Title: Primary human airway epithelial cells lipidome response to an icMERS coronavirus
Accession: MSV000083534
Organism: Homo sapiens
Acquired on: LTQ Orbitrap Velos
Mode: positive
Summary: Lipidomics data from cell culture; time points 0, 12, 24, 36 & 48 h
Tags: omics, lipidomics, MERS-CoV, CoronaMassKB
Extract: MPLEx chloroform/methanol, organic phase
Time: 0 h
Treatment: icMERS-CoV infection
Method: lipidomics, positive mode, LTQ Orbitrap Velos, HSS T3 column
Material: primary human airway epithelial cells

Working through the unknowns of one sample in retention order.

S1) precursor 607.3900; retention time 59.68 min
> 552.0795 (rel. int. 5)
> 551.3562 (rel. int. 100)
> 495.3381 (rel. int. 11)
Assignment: Best ion formula, uncertain: C38H56O4P+. This scan alone may not settle the call. Much of the strong signal is not assigned to this ion.

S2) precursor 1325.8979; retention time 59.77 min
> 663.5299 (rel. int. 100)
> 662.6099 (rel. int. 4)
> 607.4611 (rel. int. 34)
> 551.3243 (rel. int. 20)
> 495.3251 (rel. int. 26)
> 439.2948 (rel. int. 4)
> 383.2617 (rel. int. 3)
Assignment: Best ion formula, uncertain: C84H127O8P2+. This ion alone may not settle the call. Much of the strong signal is not assigned to this ion.

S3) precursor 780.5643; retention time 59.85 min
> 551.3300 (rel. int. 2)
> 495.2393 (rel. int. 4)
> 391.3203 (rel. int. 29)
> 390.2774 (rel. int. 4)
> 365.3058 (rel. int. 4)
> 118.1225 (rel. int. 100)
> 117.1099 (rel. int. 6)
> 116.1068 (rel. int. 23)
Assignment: Fragments with one fitting formula: 118.1225 C6H16NO+, 116.1068 C6H14NO+.
